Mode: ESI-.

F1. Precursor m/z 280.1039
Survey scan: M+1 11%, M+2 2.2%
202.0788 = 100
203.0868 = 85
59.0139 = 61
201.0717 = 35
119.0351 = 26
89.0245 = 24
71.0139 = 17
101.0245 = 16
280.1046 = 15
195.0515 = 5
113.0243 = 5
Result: Low-mass fragments fit 119.0351 C4H7O4-, 101.0245 C4H5O3-, 89.0245 C3H5O3-, 71.0139 C3H3O2-, 59.0139 C2H3O2-. Possible markers: 89.0245 (lactate). Elutes at 5.4 min. CE 40.

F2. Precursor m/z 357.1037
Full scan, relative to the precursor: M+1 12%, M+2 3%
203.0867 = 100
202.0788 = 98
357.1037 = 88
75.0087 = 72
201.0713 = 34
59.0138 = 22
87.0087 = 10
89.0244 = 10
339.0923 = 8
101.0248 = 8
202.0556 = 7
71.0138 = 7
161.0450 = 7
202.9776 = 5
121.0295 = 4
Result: Best ion formula, uncertain: C12H21O12-. Much of the strong signal is not assigned to this ion. Elutes at 5.4 min. CE 40.

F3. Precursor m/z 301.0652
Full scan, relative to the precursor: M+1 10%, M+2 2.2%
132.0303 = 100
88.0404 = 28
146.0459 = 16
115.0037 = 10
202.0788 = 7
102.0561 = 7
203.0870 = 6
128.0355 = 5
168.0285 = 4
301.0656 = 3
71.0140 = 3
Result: Low-mass fragments fit 146.0459 C5H8NO4-, 115.0037 C4H3O4-, 102.0561 C4H8NO2-, 88.0404 C3H6NO2-. Elutes at 5.4 min. CE 40.

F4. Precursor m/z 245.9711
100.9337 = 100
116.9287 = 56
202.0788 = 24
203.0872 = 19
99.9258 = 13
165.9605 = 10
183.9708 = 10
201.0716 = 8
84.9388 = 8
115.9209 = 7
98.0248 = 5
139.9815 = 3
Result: Likely inorganic or metal-containing ion. Confidence 0.80. Elutes at 5.4 min. CE 40.

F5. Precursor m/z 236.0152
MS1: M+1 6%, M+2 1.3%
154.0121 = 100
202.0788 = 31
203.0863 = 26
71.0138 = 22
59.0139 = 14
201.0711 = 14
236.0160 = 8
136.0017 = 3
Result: Reads as salt cluster ion (C6H6NO4F3Na-). Confidence 0.94. Elutes at 5.4 min. CE 40.

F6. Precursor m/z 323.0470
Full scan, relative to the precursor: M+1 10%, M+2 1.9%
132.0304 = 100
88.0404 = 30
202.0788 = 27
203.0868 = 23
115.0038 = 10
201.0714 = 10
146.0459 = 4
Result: Low-mass fragments fit 115.0038 C4H3O4-, 88.0404 C3H6NO2-. Elutes at 5.4 min. CE 40.

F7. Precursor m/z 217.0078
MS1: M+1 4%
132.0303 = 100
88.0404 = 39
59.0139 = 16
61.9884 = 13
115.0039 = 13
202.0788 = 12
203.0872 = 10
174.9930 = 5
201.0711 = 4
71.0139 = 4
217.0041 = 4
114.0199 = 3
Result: Unknown. Elutes at 5.4 min. CE 40.

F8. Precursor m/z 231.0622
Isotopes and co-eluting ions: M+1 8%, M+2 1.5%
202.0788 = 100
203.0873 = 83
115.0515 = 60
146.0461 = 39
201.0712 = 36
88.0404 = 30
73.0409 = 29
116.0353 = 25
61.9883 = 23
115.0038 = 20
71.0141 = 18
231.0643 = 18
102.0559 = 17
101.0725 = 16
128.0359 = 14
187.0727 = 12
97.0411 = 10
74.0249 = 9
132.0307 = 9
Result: Composition C8H11N2O6-; not identified further. Class: Carboxylic acids and derivatives. Confidence 1.00. Elutes at 5.4 min. CE 40.

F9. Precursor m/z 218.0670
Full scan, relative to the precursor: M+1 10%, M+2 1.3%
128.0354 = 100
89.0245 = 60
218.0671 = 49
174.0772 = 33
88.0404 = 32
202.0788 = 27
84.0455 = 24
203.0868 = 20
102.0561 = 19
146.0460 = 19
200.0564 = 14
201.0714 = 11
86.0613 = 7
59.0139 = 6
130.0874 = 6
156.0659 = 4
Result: Tentatively N-lactoylglutamic acid, CC(O)C(=O)NC(CCC(=O)O)C(=O)O (C8H13NO6, [M-H]-). Class: Carboxylic acids and derivatives. Confidence 0.53. Elutes at 5.4 min. CE 40.
Structure candidates for C8H13NO6 [M-H]-, most likely first: N-lactoylglutamic acid, CC(O)C(=O)NC(CCC(=O)O)C(=O)O, p=53% | 2-[(2-methoxyacetyl)amino]pentanedioic acid, COCC(=O)NC(CCC(=O)O)C(=O)O, p=14% | none of these, p=33%

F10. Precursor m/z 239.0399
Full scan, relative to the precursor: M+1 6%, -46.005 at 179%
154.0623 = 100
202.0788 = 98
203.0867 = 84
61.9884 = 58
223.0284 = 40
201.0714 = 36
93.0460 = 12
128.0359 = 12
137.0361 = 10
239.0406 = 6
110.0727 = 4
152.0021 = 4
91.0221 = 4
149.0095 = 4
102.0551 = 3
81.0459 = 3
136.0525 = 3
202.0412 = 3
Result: No annotation. Elutes at 5.5 min. CE 40.

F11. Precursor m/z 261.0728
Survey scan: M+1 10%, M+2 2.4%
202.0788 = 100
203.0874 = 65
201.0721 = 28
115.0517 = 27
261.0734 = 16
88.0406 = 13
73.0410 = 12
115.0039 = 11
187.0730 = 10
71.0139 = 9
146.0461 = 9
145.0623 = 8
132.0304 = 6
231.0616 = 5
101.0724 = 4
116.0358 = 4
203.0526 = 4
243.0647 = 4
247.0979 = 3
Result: Best ion formula, uncertain: C9H13N2O7-. Much of the strong signal is not assigned to this ion. Elutes at 5.4 min. CE 40.

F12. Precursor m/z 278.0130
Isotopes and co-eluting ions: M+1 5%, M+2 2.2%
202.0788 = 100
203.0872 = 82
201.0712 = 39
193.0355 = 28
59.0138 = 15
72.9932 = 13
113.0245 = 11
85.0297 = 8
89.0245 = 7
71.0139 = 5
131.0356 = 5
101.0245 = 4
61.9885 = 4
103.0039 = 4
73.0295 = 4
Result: Low-mass fragments fit 113.0245 C5H5O3-, 72.9932 C2HO3-, 71.0139 C3H3O2-, 59.0138 C2H3O2-. Elutes at 5.5 min. CE 40.

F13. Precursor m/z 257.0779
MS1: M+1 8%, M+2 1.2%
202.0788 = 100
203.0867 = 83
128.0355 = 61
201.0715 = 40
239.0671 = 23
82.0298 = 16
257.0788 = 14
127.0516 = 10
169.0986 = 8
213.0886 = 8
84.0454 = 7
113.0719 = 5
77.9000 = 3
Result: Best ion formula, uncertain: C10H13N2O6-. Much of the strong signal is not assigned to this ion. Elutes at 5.5 min. CE 40.

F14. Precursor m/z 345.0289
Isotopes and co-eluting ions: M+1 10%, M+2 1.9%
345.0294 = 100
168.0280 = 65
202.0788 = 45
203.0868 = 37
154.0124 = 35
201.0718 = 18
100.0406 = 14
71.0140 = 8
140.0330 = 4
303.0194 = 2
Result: Low-mass fragments fit 100.0406 C4H6NO2-, 71.0140 C3H3O2-. Elutes at 5.4 min. CE 40.

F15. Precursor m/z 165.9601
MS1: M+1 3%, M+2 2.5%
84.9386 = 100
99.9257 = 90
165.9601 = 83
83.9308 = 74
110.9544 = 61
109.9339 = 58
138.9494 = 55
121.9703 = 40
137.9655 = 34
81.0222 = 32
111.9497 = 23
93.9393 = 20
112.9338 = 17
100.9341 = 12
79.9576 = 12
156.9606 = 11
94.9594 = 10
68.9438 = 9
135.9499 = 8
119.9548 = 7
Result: Likely inorganic or metal-containing ion. Confidence 0.80. Elutes at 5.4 min. CE 40.

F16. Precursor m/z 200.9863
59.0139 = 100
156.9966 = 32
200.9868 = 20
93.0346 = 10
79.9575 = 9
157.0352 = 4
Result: Likely formula C7H6O5S ([M-H]-, ion C7H5O5S-). The spectrum may be mixed. Elutes at 5.4 min. CE 40.

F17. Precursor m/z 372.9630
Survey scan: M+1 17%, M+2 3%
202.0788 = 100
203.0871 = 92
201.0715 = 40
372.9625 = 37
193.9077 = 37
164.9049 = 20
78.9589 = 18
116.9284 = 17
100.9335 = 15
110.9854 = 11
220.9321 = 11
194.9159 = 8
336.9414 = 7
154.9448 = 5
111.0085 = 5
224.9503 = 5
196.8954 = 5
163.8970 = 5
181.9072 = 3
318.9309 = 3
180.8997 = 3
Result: Likely inorganic or metal-containing ion. Confidence 0.80. Elutes at 5.4 min. CE 40.

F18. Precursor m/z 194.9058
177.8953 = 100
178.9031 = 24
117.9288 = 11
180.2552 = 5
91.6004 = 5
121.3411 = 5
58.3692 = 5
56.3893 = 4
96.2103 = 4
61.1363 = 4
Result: Likely inorganic or metal-containing ion. Confidence 0.80. Elutes at 5.4 min. CE 40.

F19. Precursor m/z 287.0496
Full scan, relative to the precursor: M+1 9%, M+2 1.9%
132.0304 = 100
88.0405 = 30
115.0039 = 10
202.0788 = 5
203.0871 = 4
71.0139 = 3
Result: Low-mass fragments fit 115.0039 C4H3O4-, 88.0405 C3H6NO2-. Elutes at 5.4 min. CE 40.

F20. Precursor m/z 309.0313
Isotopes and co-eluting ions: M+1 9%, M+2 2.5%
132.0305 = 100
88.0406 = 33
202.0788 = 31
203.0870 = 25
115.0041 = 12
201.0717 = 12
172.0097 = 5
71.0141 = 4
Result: Ranked ion formulas (unconfirmed): C9H14N2O6PS- (71% of fragment height). Low-mass fragments fit 88.0406 C3H6NO2-. Elutes at 5.4 min. CE 40.

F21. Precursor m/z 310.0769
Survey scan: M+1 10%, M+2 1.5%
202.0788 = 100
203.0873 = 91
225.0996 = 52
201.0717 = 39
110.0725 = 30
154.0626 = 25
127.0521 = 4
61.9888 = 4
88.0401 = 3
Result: Low-mass fragments fit 154.0626 C6H8N3O2-, 110.0725 C5H8N3-. Elutes at 5.5 min. CE 40.

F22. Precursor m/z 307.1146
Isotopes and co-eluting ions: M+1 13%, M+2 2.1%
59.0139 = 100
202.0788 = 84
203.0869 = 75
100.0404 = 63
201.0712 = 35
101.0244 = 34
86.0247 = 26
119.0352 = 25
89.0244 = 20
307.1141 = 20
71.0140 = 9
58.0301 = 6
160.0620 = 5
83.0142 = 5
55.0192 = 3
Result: Best ion formula, uncertain: C11H19N2O8-. Confidence 0.51. Elutes at 5.4 min. CE 40.

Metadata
Instrument: Thermo Orbitrap Exploris 120
Run type: pooled QC
Run details: material: Tumor cells; chromatography: HILIC; Atlantis Premier BEH Z-HILIC Column (2.1 × 100 mm, 1.7 μm)
Dataset: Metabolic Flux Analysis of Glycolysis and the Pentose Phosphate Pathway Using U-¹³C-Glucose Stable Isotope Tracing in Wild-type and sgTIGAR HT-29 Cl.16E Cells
